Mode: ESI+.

{"id": "S1", "precursor_mz": 637.3065, "z": "1+", "ms2": [[57.071, 12, "C4H9+"], [59.061, 8], [70.924, 1], [83.050, 22, "C5H7O+"], [84.053, 1], [88.113, 4], [91.055, 2, "C7H7+"], [91.933, 5], [131.874, 1], [133.101, 1], [141.070, 1], [147.118, 12, "C11H15+"], [151.016, 5, "C4H8O4P+"], [159.081, 2, "C11H11O+"], [175.017, 1], [181.026, 2, "C5H10O5P+"], [213.069, 4, "C10H14O3P+"], [215.145, 2, "C15H19O+"], [227.046, 2], [231.080, 2, "C10H16O4P+"], [239.049, 2, "C11H12O4P+"], [271.208, 1, "C19H27O+"], [287.142, 1, "C14H24O4P+"], [337.025, 5], [364.394, 1], [369.187, 1, "C19H30O5P+"], [393.088, 6, "C15H23O8P2+"], [449.150, 27, "C19H31O8P2+"], [450.154, 2], [467.952, 1], [469.117, 1], [484.352, 1], [525.187, 5, "C25H35O8P2+"], [581.245, 26, "C29H43O8P2+ (loss of C4H8)"], [582.250, 6], [637.308, 100, "precursor"]]}
ID: Ion C33H51O8P2+, likely [M+H]+ of C33H50O8P2; structure open. Confidence 0.75. Retention time: 313 s.
Ranked candidates for C33H50O8P2 [M+H]+: 43% CC(C)(C)c1ccc(OP2(=O)OCC3(CO2)COP(=O)(Oc2ccc(C(C)(C)C)cc2C(C)(C)C)OC3)c(C(C)(C)C)c1; 57% not listed

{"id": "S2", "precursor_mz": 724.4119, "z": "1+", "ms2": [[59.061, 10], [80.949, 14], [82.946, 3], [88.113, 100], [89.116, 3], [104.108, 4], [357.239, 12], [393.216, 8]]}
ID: By mass alone: 88.113 C5H14N+, 59.061 C2H7N2+. Retention time: 313 s.

{"id": "S3", "precursor_mz": 349.2515, "z": "1+", "ms2": [[55.055, 25, "C4H7+"], [57.071, 41, "C4H9+"], [67.055, 28, "C5H7+"], [69.071, 100, "C5H9+"], [71.087, 39, "C5H11+"], [81.071, 66, "C6H9+"], [83.086, 94, "C6H11+"], [85.102, 14, "C6H13+"], [93.070, 20, "C7H9+"], [95.086, 85, "C7H11+"], [97.102, 89, "C7H13+"], [105.071, 17, "C8H9+"], [107.086, 20, "C8H11+"], [109.102, 46, "C8H13+"], [111.118, 39, "C8H15+"], [119.086, 28, "C9H11+"], [121.102, 33, "C9H13+"], [123.117, 24, "C9H15+"], [125.133, 19, "C9H17+"], [133.102, 27, "C10H13+"], [135.118, 22, "C10H15+"], [137.097, 14, "C9H13O+"], [147.118, 25, "C11H15+"], [149.133, 23, "C11H17+"], [151.112, 21, "C10H15O+"], [161.133, 29, "C12H17+"], [163.149, 16, "C12H19+"], [165.128, 19, "C11H17O+"], [175.149, 20, "C13H19+"], [179.144, 20, "C12H19O+"], [189.165, 15, "C14H21+"], [221.227, 14, "C16H29+"], [245.227, 82, "C18H29+"], [263.237, 87, "C18H31O+ (loss of CH7ClO2)"], [264.241, 15], [313.275, 23, "C19H37O3+ (loss of HCl)"]]}
ID: Ion C19H38ClO3+, likely [M+H]+ of C19H37ClO3; structure open. This ion alone may not settle the call. Confidence 0.85. Retention time: 313 s.

{"id": "S4", "precursor_mz": 518.3239, "z": "1+", "ms2": [[57.071, 4, "C4H9+"], [59.061, 47], [67.055, 2], [69.071, 3], [71.086, 3], [80.949, 9], [81.071, 8, "C6H9+"], [83.087, 3], [85.102, 3], [86.097, 20, "C5H12N+"], [88.113, 3], [89.029, 2], [91.934, 2], [95.086, 8, "C7H11+"], [97.102, 2], [104.108, 100, "C5H14NO+"], [105.111, 3], [109.102, 3], [119.086, 4], [121.101, 2], [146.982, 27, "C2H5NaO4P+"], [183.117, 2], [212.153, 2], [245.864, 2], [313.275, 12, "C19H37O3+"], [357.240, 5], [459.250, 57, "C21H41NaO7P+ (loss of C3H9N)"], [460.253, 10], [475.285, 3], [518.323, 63, "precursor"]]}
ID: Tentatively the lipid LPC 16:0 (C24H50NO7P, [M+Na]+). Confidence 0.69. Retention time: 314 s.

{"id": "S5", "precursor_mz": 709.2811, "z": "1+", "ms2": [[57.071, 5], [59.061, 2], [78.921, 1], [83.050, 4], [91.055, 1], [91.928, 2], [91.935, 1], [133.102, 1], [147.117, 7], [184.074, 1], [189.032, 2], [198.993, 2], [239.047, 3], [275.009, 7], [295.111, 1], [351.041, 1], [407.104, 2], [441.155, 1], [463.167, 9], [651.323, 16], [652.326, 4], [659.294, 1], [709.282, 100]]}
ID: By mass alone: 147.117 C11H15+, 59.061 C2H7N2+, 57.071 C4H9+. Retention time: 314 s.

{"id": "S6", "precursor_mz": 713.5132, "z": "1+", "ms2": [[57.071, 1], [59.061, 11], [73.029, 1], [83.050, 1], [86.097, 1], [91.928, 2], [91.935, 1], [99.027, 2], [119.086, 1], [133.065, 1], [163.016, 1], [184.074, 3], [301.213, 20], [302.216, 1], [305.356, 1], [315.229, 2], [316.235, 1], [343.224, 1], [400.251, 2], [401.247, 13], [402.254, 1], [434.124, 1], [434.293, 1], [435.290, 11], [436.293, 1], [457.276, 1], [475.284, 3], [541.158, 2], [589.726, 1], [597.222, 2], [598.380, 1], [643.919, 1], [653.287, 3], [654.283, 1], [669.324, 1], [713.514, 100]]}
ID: By mass alone: 119.086 C9H11+, 59.061 C2H7N2+, 57.071 C4H9+. Retention time: 315 s.

{"id": "S7", "precursor_mz": 654.3334, "z": "1+", "ms2": [[57.071, 9, "C4H9+"], [83.050, 10, "C5H7O+"], [91.055, 2], [147.117, 16, "C11H15+"], [251.048, 2], [260.993, 4], [337.025, 19], [393.087, 15, "C15H23O8P2+"], [449.151, 4, "C19H31O8P2+"], [525.181, 4, "C25H35O8P2+"], [581.244, 6, "C29H43O8P2+ (loss of C4H11N)"], [637.307, 100, "C33H51O8P2+ (loss of NH3)"], [638.311, 25]]}
ID: [M+NH4]+ of C33H50O8P2; best candidate, uncertain: CC(C)(C)c1ccc(OP2(=O)OCC3(CO2)COP(=O)(Oc2ccc(C(C)(C)C)cc2C(C)(C)C)OC3)c(C(C)(C)C)c1. Confidence 0.63. Retention time: 316 s.
Ranked candidates for C33H50O8P2 [M+NH4]+: 63% CC(C)(C)c1ccc(OP2(=O)OCC3(CO2)COP(=O)(Oc2ccc(C(C)(C)C)cc2C(C)(C)C)OC3)c(C(C)(C)C)c1; 37% not listed

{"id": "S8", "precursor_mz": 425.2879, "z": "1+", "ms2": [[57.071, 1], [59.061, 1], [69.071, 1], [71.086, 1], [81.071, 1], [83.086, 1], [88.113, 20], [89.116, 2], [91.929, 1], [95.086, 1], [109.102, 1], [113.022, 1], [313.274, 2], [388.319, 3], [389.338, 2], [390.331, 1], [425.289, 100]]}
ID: By mass alone: 88.113 C5H14N+, 57.071 C4H9+. Retention time: 316 s.

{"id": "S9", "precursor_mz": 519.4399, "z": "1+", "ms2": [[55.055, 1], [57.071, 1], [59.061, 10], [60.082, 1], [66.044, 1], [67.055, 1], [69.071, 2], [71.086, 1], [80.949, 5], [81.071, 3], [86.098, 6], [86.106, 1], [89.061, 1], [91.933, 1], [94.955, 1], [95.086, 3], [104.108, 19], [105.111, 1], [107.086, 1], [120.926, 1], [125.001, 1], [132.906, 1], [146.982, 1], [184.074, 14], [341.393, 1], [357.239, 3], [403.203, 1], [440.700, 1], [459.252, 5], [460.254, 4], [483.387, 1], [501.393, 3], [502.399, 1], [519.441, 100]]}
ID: By mass alone: 107.086 C8H11+, 104.108 C5H14NO+, 95.086 C7H11+, 86.098 C5H12N+, 81.071 C6H9+, 71.086 C5H11+, 69.071 C5H9+, 67.055 C5H7+, 59.061 C2H7N2+, 57.071 C4H9+. Retention time: 316 s.

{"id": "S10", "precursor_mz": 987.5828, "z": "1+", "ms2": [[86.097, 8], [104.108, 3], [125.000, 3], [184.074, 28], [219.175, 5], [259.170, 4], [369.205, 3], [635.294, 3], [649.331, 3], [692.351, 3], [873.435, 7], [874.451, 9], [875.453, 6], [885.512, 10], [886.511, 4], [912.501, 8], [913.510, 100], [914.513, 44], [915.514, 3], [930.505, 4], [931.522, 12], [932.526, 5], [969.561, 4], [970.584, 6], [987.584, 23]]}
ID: Losses from the precursor: C4H8 to 931.522. By mass alone: 86.097 C5H12N+. Retention time: 317 s.

{"id": "S11", "precursor_mz": 250.1781, "z": "1+", "ms2": [[67.055, 2], [86.097, 16, "C5H12N+"], [91.931, 8], [118.087, 3], [118.123, 38, "C6H16NO+"], [132.139, 94, "C7H18NO+"], [132.906, 6], [133.142, 14], [149.024, 22], [250.179, 100, "precursor"]]}
ID: Tentatively 13-aminotridec-8-enoic acid, NCCCCC=CCCCCCCC(=O)O or a related isomer (C13H25NO2, [M+Na]+). This ion alone may not settle the call. Confidence 0.56. Retention time: 317 s.

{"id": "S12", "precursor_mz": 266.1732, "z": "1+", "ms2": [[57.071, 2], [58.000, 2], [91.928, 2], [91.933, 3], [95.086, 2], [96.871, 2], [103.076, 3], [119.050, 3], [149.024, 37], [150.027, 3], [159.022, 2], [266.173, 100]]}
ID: The ion is C13H25NNaO3+. This ion alone may not settle the call. Retention time: 318 s.

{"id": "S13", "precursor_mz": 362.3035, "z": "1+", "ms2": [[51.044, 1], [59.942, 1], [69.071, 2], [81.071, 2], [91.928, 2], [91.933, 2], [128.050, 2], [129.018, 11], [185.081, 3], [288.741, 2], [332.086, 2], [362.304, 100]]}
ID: By mass alone: 128.050 C9H6N+, 81.071 C6H9+, 69.071 C5H9+. Retention time: 318 s.

{"id": "S14", "precursor_mz": 669.3324, "z": "1+", "ms2": [[55.055, 4, "C4H7+"], [57.071, 6, "C4H9+"], [59.061, 28], [83.050, 45, "C5H7O+"], [91.931, 14], [99.027, 4], [113.001, 4, "CH6O4P+"], [119.086, 4, "C9H11+"], [140.069, 5], [147.081, 5, "C10H11O+"], [147.116, 6], [165.032, 5, "C5H10O4P+"], [173.029, 4], [175.016, 6, "C6H8O4P+"], [181.027, 54, "C5H10O5P+"], [189.033, 12, "C7H10O4P+"], [195.042, 25, "C6H12O5P+"], [227.047, 6, "C10H12O4P+"], [235.036, 7], [239.047, 4, "C4H17O7P2+"], [245.094, 5, "C11H18O4P+"], [283.110, 4, "C14H20O4P+"], [284.332, 5], [313.121, 22, "C15H22O5P+"], [329.017, 63], [337.293, 8, "C25H37+"], [369.185, 30, "C19H30O5P+"], [376.283, 4], [503.272, 5], [557.206, 9], [613.270, 43, "C30H47O9P2+ (loss of C4H8)"], [653.286, 5], [655.002, 4], [669.335, 100, "precursor"]]}
ID: Ion C34H55O9P2+, likely [M+H]+ of C34H54O9P2; structure open. A better scan would help confirm this. Confidence 0.79. Retention time: 319 s.
Ranked candidates for C34H54O9P2 [M+H]+: 15% COP(=O)(OCC1(CO)COP(=O)(Oc2ccc(C(C)(C)C)cc2C(C)(C)C)OC1)Oc1ccc(C(C)(C)C)cc1C(C)(C)C (in silico); 85% not listed

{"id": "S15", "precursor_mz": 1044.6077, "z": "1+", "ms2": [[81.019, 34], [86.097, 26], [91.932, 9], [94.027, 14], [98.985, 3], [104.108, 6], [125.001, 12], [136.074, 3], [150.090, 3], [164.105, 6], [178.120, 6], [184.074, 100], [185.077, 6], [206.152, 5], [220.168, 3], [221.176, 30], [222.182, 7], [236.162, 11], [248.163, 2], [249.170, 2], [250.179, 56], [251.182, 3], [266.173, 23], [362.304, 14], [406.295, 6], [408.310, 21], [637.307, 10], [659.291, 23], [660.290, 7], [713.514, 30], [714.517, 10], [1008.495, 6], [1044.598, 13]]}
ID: By mass alone: 104.108 C5H14NO+, 86.097 C5H12N+. Retention time: 319 s.

{"id": "S16", "precursor_mz": 686.3610, "z": "1+", "ms2": [[57.071, 22, "C4H9+"], [59.061, 21], [71.087, 29, "C5H11+"], [73.029, 22, "C3H5O2+"], [73.048, 69], [81.071, 19, "C6H9+"], [83.050, 71, "C5H7O+"], [91.058, 79], [101.041, 83], [109.102, 19, "C8H13+"], [147.081, 40, "C10H11O+"], [149.045, 20, "C5H9O5+"], [157.067, 49], [167.056, 36, "C5H11O6+"], [181.027, 77, "C5H10O5P+"], [189.032, 22, "C7H10O4P+"], [225.044, 27, "C13H7NO3+•"], [239.096, 25, "C15H13NO2+•"], [279.123, 32, "C15H19O5+"], [313.120, 54, "C15H22O5P+"], [313.274, 25, "C19H37O3+"], [359.030, 29], [360.031, 27], [361.027, 23], [369.184, 98, "C19H30O5P+"], [412.311, 24], [413.309, 100, "C27H41O3+"], [429.089, 23, "C18H23O8P2+"], [430.092, 31], [431.088, 33], [445.189, 27], [557.209, 34, "C26H39O9P2+"], [613.274, 37, "C30H47O9P2+ (loss of C4H11N)"], [651.543, 53], [669.335, 69, "C34H55O9P2+ (loss of NH3)"], [670.337, 20]]}
ID: Ion formula probably C34H58NO9P2+. A better scan would help confirm this. Confidence 0.76. Retention time: 319 s.

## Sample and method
Source: Homo sapiens
Mass spectrometer: Q-Exactive
Preparation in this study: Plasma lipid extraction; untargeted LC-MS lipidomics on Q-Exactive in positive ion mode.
Clinical group: normal control
Method: positive mode LC-MS, Q-Exactive
Material: plasma
Data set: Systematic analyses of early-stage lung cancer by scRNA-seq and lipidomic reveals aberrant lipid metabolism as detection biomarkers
